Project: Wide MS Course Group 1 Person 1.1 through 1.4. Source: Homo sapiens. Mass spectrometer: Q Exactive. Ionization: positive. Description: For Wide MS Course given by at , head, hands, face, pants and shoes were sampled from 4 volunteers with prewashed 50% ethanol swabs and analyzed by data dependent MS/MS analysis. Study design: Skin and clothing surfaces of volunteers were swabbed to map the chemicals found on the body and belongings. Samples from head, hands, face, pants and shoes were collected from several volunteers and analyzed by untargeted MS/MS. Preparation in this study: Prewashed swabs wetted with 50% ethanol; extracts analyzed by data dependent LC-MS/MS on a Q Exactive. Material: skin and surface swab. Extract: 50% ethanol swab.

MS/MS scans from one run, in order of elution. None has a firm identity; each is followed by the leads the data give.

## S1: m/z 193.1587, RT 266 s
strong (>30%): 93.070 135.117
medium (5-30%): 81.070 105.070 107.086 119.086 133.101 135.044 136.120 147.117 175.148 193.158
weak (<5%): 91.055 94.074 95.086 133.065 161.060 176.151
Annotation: C13H21O+; most likely C13H20O as [M+H]+. No structure assigned.
Annotated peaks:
  193.158 = C13H21O+ (precursor)
  175.148 = C13H19+ (loss of H2O)
  147.117 = C11H15+ (loss of C2H6O)
  135.117 = C10H15+ (loss of C3H6O)
  133.101 = C10H13+ (loss of C3H8O)
  119.086 = C9H11+ (loss of C4H10O)
  107.086 = C8H11+ (loss of C5H10O)
  105.070 = C8H9+ (loss of C5H12O)
  95.086 = C7H11+ (loss of C6H10O)
  93.070 = C7H9+
  81.070 = C6H9+
Possible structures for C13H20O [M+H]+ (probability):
  5% Ionone, CC(=O)C=CC1C(C)=CCCC1(C)C
  5% 1-(3-methyl-6-prop-1-en-2-ylcyclohex-2-en-1-yl)propan-2-one, C=C(C)C1CCC(C)=CC1CC(C)=O
  4% pseudoionone, CC(=O)C=CC=C(C)CCC=C(C)C
  86% other

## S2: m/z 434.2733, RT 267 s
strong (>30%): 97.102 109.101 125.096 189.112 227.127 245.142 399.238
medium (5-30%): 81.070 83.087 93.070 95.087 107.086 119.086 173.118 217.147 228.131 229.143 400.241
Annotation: C21H40NO8+; most likely C21H36O8 as [M+NH4]+. No structure assigned.
Annotated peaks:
  399.238 = C21H35O7+ (loss of H2O + NH3)
  229.143 = C12H21O4+
  227.127 = C12H19O4+
  217.147 = C14H19NO+•
  189.112 = C9H17O4+
  173.118 = C9H17O3+
  119.086 = C9H11+
  109.101 = C8H13+
  107.086 = C8H11+
  97.102 = C7H13+
  93.070 = C7H9+
  81.070 = C6H9+

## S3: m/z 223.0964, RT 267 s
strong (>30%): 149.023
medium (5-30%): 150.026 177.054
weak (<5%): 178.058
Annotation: Likely Diethyl phthalate, CCOC(=O)c1ccccc1C(=O)OCC (C12H14O4, [M+H]+). This scan alone may not settle the call.
Annotated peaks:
  177.054 = C10H9O3+ (loss of C2H6O)
  149.023 = C8H5O3+ (loss of C4H10O)
Possible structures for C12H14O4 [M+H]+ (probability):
  80% Diethyl phthalate, CCOC(=O)c1ccccc1C(=O)OCC
  20% other

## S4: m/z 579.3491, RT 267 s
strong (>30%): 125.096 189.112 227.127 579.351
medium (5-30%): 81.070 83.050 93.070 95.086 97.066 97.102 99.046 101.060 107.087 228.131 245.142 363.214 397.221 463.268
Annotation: By mass alone: 101.060 C5H9O2+, 97.102 C7H13+, 95.086 C7H11+, 93.070 C7H9+, 83.050 C5H7O+, 81.070 C6H9+.

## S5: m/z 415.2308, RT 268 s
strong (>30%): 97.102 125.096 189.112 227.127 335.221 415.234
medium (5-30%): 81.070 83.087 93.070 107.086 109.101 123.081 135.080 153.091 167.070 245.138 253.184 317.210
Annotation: Best ion formula, uncertain: C21H35O8+. This scan alone may not settle the call.
Annotated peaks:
  415.234 = C21H35O8+ (precursor)
  335.221 = C20H31O4+ (loss of CH4O4)
  317.210 = C20H29O3+ (loss of CH6O5)
  245.138 = C12H21O5+
  227.127 = C12H19O4+
  189.112 = C9H17O4+
  167.070 = C9H11O3+
  153.091 = C9H13O2+
  109.101 = C8H13+
  107.086 = C8H11+
  97.102 = C7H13+
  93.070 = C7H9+
  81.070 = C6H9+

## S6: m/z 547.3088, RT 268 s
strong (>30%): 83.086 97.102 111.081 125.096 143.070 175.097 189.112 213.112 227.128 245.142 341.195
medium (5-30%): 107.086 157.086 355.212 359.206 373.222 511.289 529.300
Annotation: Best ion formula, uncertain: C27H47O11+.
Annotated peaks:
  529.300 = C27H45O10+ (loss of H2O)
  511.289 = C27H43O9+ (loss of 2 H2O)
  373.222 = C19H33O7+
  359.206 = C18H31O7+
  355.212 = C19H31O6+
  341.195 = C18H29O6+
  227.128 = C12H19O4+
  213.112 = C11H17O4+
  189.112 = C9H17O4+
  175.097 = C8H15O4+
  157.086 = C8H13O3+
  143.070 = C7H11O3+
  111.081 = C7H11O+
  107.086 = C8H11+
  97.102 = C7H13+
  83.086 = C6H11+

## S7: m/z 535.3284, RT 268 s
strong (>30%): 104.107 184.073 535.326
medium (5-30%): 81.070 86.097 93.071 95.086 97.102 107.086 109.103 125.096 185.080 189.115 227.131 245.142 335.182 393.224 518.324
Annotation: By mass alone: 107.086 C8H11+, 104.107 C5H14NO+, 97.102 C7H13+, 95.086 C7H11+, 86.097 C5H12N+, 81.070 C6H9+. Commonly read as 104.107 (choline), though other structures fit.

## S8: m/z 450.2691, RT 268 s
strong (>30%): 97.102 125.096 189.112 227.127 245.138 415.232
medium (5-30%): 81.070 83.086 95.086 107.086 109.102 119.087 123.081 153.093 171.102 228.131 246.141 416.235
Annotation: Best ion formula, uncertain: C21H40NO9+.
Annotated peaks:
  415.232 = C21H35O8+ (loss of H2O + NH3)
  245.138 = C12H21O5+
  227.127 = C12H19O4+
  189.112 = C9H17O4+
  171.102 = C9H15O3+
  109.102 = C8H13+
  107.086 = C8H11+
  97.102 = C7H13+
  95.086 = C7H11+
  83.086 = C6H11+
  81.070 = C6H9+

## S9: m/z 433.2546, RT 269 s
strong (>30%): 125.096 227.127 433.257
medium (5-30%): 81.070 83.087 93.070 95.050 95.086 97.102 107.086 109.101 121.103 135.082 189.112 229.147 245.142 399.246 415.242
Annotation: By mass alone: 109.101 C8H13+, 107.086 C8H11+, 97.102 C7H13+, 95.086 C7H11+, 95.050 C6H7O+, 93.070 C7H9+, 81.070 C6H9+.

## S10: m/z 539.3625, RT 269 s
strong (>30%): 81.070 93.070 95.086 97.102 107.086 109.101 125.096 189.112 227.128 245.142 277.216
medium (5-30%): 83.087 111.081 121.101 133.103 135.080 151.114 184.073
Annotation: By mass alone: 111.081 C7H11O+, 109.101 C8H13+, 107.086 C8H11+, 97.102 C7H13+, 95.086 C7H11+, 93.070 C7H9+, 81.070 C6H9+.

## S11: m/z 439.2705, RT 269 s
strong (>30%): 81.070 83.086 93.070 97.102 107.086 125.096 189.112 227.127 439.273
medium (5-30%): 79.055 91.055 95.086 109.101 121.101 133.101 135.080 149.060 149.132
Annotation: By mass alone: 149.132 C11H17+, 133.101 C10H13+, 109.101 C8H13+, 107.086 C8H11+, 97.102 C7H13+, 95.086 C7H11+, 93.070 C7H9+, 91.055 C7H7+, 83.086 C6H11+, 81.070 C6H9+, 79.055 C6H7+. Commonly read as 91.055 (benzyl or tropylium), though other structures fit. Formula candidates: C24H39O7+ (score 0.29, explains 100%).

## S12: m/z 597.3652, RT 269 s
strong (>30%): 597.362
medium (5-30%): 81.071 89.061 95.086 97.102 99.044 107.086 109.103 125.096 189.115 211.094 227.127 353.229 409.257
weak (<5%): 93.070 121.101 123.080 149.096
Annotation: By mass alone: 107.086 C8H11+, 99.044 C5H7O2+, 97.102 C7H13+, 95.086 C7H11+, 93.070 C7H9+.

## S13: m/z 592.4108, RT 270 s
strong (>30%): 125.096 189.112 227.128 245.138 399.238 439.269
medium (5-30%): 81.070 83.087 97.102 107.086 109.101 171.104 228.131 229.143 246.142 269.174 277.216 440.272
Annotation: By mass alone: 109.101 C8H13+, 107.086 C8H11+, 97.102 C7H13+, 81.070 C6H9+.

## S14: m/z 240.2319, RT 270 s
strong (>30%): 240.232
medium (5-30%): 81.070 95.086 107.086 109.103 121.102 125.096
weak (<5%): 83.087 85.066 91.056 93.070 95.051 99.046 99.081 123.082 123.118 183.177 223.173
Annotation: Best ion formula, uncertain: C15H30NO+. This scan alone may not settle the call.

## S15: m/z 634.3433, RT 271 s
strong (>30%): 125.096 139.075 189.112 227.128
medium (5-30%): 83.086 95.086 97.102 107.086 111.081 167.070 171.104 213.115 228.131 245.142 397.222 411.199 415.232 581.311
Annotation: Best ion formula, uncertain: C30H52NO13+.
Annotated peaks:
  415.232 = C21H35O8+
  397.222 = C21H33O7+
  245.142 = C15H19NO2+•
  227.128 = C12H19O4+
  213.115 = C14H15NO+•
  189.112 = C9H17O4+
  171.104 = C12H13N+•
  167.070 = C9H11O3+
  139.075 = C8H11O2+
  111.081 = C7H11O+
  107.086 = C8H11+
  97.102 = C7H13+
  95.086 = C7H11+
  83.086 = C6H11+

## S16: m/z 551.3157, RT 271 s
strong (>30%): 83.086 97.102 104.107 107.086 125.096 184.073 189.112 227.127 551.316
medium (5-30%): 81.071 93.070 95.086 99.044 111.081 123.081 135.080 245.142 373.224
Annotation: By mass alone: 111.081 C7H11O+, 107.086 C8H11+, 104.107 C5H14NO+, 99.044 C5H7O2+, 97.102 C7H13+, 95.086 C7H11+, 93.070 C7H9+, 83.086 C6H11+, 81.071 C6H9+. Commonly read as 104.107 (choline), though other structures fit.

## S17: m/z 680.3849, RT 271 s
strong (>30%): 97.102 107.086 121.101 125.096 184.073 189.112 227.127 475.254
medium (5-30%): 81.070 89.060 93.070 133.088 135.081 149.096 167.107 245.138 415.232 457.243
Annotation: Formula candidates: C32H58NO14+ (score 0.71, explains 92%). The first would be C32H54O14 as [M+NH4]+. Assuming C32H58NO14+: fragments: 475.254 C23H39O10+, 457.243 C23H37O9+, 415.232 C21H35O8+, 245.138 C12H21O5+, 227.127 C12H19O4+, 189.112 C9H17O4+, 167.107 C10H15O2+, 149.096 C10H13O+, 107.086 C8H11+, 97.102 C7H13+, 93.070 C7H9+, 89.060 C4H9O2+, 81.070 C6H9+.

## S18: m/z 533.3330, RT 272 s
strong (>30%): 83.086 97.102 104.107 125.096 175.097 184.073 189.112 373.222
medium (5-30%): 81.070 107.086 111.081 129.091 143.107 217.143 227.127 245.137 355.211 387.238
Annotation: By mass alone: 129.091 C7H13O2+, 111.081 C7H11O+, 107.086 C8H11+, 104.107 C5H14NO+, 97.102 C7H13+, 83.086 C6H11+, 81.070 C6H9+. Commonly read as 104.107 (choline), though other structures fit. Formula candidates: C28H45N4O6+ (score 0.13, explains 100%).

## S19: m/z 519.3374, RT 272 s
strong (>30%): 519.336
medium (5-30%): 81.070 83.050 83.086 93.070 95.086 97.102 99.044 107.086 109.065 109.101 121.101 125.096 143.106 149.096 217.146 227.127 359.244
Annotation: By mass alone: 149.096 C10H13O+, 109.101 C8H13+, 109.065 C7H9O+, 107.086 C8H11+, 99.044 C5H7O2+, 97.102 C7H13+, 95.086 C7H11+, 93.070 C7H9+, 83.086 C6H11+, 83.050 C5H7O+, 81.070 C6H9+.

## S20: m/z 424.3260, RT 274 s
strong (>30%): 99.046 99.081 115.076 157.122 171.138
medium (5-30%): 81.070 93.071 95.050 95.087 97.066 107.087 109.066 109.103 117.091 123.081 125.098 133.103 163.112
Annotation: [M+NH4]+ of C21H42O7; best candidate, uncertain: C=CCOCC(C)OCC(C)OCC(C)OCC(C)OCC(C)OCC(C)O. Class: Organooxygen compounds. This scan alone may not settle the call.
Annotated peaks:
  171.138 = C10H19O2+
  163.112 = C11H15O+
  157.122 = C9H17O2+
  117.091 = C6H13O2+
  115.076 = C6H11O2+
  99.081 = C6H11O+
  95.050 = C6H7O+
  81.070 = C6H9+
Possible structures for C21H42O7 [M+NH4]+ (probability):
  55% C=CCOCC(C)OCC(C)OCC(C)OCC(C)OCC(C)OCC(C)O
  45% other

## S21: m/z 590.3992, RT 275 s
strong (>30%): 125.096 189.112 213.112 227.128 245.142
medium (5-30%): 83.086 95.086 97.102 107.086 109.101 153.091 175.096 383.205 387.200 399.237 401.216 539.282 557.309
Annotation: By mass alone: 109.101 C8H13+, 107.086 C8H11+, 97.102 C7H13+, 95.086 C7H11+, 83.086 C6H11+. Formula candidates: C29H56N3O9+ (score 0.10, explains 88%).

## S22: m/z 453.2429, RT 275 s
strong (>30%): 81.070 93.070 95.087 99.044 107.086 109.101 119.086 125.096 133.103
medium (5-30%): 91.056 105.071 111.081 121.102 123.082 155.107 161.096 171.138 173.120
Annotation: By mass alone: 171.138 C10H19O2+, 119.086 C9H11+, 111.081 C7H11O+, 109.101 C8H13+, 107.086 C8H11+, 99.044 C5H7O2+, 93.070 C7H9+, 81.070 C6H9+.

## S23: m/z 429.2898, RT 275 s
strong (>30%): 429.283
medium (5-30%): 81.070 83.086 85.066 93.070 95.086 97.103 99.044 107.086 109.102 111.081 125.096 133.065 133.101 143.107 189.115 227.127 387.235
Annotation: By mass alone: 143.107 C8H15O2+, 133.101 C10H13+, 111.081 C7H11O+, 109.102 C8H13+, 107.086 C8H11+, 99.044 C5H7O2+, 95.086 C7H11+, 93.070 C7H9+, 83.086 C6H11+, 81.070 C6H9+.

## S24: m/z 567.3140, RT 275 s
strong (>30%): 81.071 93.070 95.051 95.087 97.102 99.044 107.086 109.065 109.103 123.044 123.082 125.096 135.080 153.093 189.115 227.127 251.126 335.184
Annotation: By mass alone: 109.065 C7H9O+, 107.086 C8H11+, 99.044 C5H7O2+, 97.102 C7H13+, 93.070 C7H9+.

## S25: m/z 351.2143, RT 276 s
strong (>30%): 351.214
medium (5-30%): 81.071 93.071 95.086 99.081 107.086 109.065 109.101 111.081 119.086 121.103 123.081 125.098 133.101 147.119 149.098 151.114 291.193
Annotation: Best ion formula, uncertain: C18H32NaO5+.
Annotated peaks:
  351.214 = C18H32NaO5+ (precursor)
  291.193 = C16H28NaO3+ (loss of C2H4O2)
  133.101 = C10H13+
  119.086 = C9H11+
  111.081 = C7H11O+
  109.101 = C8H13+
  109.065 = C7H9O+
  107.086 = C8H11+
  99.081 = C6H11O+
  95.086 = C7H11+
  81.071 = C6H9+
